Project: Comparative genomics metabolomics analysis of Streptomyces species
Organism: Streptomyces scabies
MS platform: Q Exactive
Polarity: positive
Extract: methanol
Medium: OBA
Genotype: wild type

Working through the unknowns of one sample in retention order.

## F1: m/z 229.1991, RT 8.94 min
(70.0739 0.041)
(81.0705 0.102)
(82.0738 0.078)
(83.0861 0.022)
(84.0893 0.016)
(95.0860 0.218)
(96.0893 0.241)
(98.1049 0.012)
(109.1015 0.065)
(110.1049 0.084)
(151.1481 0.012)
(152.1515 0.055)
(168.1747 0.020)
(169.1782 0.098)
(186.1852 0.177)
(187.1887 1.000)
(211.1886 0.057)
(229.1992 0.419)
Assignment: Composition C13H26NO2+; not identified further. The selected precursor is its M+1 isotope peak.

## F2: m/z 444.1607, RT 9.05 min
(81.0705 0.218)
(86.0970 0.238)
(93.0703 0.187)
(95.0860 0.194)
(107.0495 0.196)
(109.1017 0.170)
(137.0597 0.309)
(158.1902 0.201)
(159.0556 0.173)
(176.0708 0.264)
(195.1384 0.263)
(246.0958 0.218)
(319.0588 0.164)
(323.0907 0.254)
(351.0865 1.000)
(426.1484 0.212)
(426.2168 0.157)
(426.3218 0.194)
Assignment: Candidate ion formulas, none certain: C18H26N3O10+ 0.69. If right, neutral C18H25N3O10, [M+H]+. Assuming C18H26N3O10+: peaks explained: 195.1384 C12H19O2+, 176.0708 C10H10NO2+, 159.0556 C9H7N2O+, 137.0597 C8H9O2+, 109.1017 C8H13+, 107.0495 C7H7O+, 95.0860 C7H11+, 93.0703 C7H9+, 86.0970 C5H12N+, 81.0705 C6H9+. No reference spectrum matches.

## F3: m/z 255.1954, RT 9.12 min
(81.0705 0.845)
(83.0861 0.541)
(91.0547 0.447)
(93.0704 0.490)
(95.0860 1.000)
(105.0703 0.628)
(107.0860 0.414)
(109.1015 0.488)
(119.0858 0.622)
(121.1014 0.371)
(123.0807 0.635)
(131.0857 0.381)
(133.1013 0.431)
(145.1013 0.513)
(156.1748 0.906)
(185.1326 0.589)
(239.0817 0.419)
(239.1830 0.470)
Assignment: Low-mass fragments fit 123.0807 C8H11O+, 121.1014 C9H13+, 109.1015 C8H13+, 107.0860 C8H11+, 95.0860 C7H11+, 93.0704 C7H9+, 83.0861 C6H11+, 81.0705 C6H9+. No confident formula. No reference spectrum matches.

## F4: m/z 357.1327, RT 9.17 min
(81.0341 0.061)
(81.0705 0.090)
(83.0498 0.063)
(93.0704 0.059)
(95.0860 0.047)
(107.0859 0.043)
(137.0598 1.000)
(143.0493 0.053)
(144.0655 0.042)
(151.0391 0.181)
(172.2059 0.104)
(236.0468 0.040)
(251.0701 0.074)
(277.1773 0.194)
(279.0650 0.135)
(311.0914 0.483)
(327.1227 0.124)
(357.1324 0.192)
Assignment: Likely formula C20H20O6 ([M+H]+, ion C20H21O6+).
Annotated peaks: m/z 81.0341 C5H5O+ | m/z 81.0705 C6H9+ | m/z 83.0498 C5H7O+ | m/z 93.0704 C7H9+ | m/z 95.0860 C7H11+ | m/z 107.0859 C8H11+ | m/z 137.0598 C8H9O2+ | m/z 143.0493 C10H7O+ | m/z 151.0391 C8H7O3+ | m/z 251.0701 C16H11O3+ | m/z 279.0650 C17H11O4+ (C3H10O2 lost) | m/z 311.0914 C18H15O5+ (C2H6O lost) | m/z 327.1227 C19H19O5+ (CH2O lost) | m/z 357.1324 C20H21O6+ (precursor)

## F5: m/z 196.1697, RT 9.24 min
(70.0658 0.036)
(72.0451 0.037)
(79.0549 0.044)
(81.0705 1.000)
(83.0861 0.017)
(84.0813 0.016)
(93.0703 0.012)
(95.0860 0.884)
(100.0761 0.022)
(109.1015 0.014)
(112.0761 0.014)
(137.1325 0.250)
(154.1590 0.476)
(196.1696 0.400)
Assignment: [M+H]+ of C12H21NO; probably N-[(2E,4E)-deca-2,4-dienyl]acetamide, CCCCCC=CC=CCNC(C)=O or a near isomer.
Annotated peaks: m/z 79.0549 C6H7+ | m/z 81.0705 C6H9+ | m/z 95.0860 C7H11+ | m/z 137.1325 C10H17+ (C2H5NO lost) | m/z 154.1590 C10H20N+ (C2H2O lost) | m/z 196.1696 C12H22NO+ (precursor)
Structure candidates for C12H21NO [M+H]+, most likely first: 0.78 N-[(2E,4E)-deca-2,4-dienyl]acetamide, CCCCCC=CC=CCNC(C)=O | 0.22 something else

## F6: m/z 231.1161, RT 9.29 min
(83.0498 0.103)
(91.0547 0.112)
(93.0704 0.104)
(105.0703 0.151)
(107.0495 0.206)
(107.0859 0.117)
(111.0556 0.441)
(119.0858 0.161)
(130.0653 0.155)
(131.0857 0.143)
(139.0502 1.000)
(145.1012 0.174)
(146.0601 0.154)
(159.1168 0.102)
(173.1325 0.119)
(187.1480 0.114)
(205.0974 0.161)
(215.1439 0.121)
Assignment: Low-mass fragments fit 131.0857 C10H11+, 111.0556 C5H7N2O+, 107.0859 C8H11+, 105.0703 C8H9+, 93.0704 C7H9+, 91.0547 C7H7+. Candidate ion formulas, none certain: C10H19N2O2S+ 0.47. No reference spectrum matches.

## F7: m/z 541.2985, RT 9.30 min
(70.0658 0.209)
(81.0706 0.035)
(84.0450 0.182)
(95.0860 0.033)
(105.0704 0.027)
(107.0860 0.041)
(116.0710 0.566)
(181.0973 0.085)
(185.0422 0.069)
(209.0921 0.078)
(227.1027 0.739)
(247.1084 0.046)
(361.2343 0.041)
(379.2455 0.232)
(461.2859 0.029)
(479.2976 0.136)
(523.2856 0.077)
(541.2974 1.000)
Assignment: Precursor loses C6H10O5 to 379.2455. Low-mass fragments fit 116.0710 C5H10NO2+, 107.0860 C8H11+, 84.0450 C4H6NO+. No confident formula. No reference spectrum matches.

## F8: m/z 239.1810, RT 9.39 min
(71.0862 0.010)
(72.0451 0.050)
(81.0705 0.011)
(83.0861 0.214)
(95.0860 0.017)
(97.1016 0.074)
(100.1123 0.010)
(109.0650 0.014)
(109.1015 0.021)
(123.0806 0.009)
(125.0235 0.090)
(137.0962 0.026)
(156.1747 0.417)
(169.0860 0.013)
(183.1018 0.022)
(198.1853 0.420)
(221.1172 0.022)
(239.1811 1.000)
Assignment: Low-mass fragments fit 83.0861 C6H11+. No confident formula. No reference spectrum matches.

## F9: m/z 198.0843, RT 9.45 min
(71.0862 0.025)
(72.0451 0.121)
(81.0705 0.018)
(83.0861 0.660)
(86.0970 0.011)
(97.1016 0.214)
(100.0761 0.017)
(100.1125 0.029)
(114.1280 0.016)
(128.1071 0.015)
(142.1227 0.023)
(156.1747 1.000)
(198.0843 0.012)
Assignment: Ion formula probably C10H13O4+. The selected precursor is its M+1 isotope peak.

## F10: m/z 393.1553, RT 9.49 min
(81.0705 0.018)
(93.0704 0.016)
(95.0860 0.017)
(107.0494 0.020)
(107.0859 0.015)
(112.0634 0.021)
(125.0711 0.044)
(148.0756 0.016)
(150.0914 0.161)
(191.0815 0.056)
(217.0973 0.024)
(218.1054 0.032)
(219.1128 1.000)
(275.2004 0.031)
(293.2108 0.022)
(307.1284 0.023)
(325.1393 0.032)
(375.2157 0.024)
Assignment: Low-mass fragments fit 150.0914 C9H12NO+. Candidate ion formulas, none certain: C21H21N4O4+ 0.45. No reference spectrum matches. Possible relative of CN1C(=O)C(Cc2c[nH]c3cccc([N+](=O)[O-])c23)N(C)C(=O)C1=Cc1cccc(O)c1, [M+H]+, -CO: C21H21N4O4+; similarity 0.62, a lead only.

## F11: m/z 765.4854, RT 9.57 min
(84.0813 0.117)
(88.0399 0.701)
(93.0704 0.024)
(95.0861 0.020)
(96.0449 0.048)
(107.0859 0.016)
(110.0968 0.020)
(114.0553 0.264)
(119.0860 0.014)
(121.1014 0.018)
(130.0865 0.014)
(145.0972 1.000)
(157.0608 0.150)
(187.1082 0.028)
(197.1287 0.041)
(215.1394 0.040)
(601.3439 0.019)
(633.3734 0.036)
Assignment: Low-mass fragments fit 157.0608 C6H9N2O3+, 145.0972 C6H13N2O2+, 114.0553 C5H8NO2+, 88.0399 C3H6NO2+, 84.0813 C5H10N+. No confident formula. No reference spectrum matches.

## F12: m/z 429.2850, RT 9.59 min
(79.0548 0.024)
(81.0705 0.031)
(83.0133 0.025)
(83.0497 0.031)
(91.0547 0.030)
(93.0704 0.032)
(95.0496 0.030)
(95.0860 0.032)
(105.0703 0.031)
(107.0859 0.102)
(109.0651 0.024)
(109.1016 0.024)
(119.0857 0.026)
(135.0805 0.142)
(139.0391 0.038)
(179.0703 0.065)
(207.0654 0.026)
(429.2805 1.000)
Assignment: Low-mass fragments fit 139.0391 C7H7O3+, 135.0805 C9H11O+, 119.0857 C9H11+, 109.1016 C8H13+, 109.0651 C7H9O+, 107.0859 C8H11+, 105.0703 C8H9+, 95.0860 C7H11+, 95.0496 C6H7O+, 93.0704 C7H9+, 91.0547 C7H7+, 83.0497 C5H7O+, 83.0133 C4H3O2+, 81.0705 C6H9+, 79.0548 C6H7+. No confident formula. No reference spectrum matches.

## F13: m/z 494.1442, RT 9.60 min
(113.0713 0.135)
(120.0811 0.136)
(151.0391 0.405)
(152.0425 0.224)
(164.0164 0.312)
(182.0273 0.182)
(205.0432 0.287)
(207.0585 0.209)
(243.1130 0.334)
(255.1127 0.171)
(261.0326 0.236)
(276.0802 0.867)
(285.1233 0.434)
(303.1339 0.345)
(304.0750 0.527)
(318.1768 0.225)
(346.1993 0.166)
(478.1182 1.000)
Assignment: Low-mass fragments fit 120.0811 C8H10N+, 113.0713 C5H9N2O+. No confident formula. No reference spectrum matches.

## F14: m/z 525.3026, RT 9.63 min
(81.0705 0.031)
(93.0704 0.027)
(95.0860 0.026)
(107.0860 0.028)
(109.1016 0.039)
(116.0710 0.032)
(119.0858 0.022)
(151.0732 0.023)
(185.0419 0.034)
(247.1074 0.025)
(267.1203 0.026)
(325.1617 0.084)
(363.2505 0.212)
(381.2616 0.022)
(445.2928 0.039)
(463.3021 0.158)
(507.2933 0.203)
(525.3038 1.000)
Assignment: Precursor loses H2O to 507.2933, C6H10O5 to 363.2505. Low-mass fragments fit 119.0858 C9H11+, 116.0710 C5H10NO2+, 109.1016 C8H13+, 107.0860 C8H11+, 95.0860 C7H11+, 93.0704 C7H9+, 81.0705 C6H9+. No confident formula. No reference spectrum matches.

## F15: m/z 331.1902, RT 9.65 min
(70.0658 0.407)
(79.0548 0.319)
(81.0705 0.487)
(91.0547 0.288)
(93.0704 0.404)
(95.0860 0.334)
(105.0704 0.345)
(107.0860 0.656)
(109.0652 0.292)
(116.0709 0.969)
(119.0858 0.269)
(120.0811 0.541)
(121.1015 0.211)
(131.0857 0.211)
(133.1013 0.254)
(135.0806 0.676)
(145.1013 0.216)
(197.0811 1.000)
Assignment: Low-mass fragments fit 145.1013 C11H13+, 135.0806 C9H11O+, 133.1013 C10H13+, 131.0857 C10H11+, 121.1015 C9H13+, 120.0811 C8H10N+, 119.0858 C9H11+, 116.0709 C5H10NO2+, 109.0652 C7H9O+, 107.0860 C8H11+, 105.0704 C8H9+, 95.0860 C7H11+, 93.0704 C7H9+, 91.0547 C7H7+. No confident formula. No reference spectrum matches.
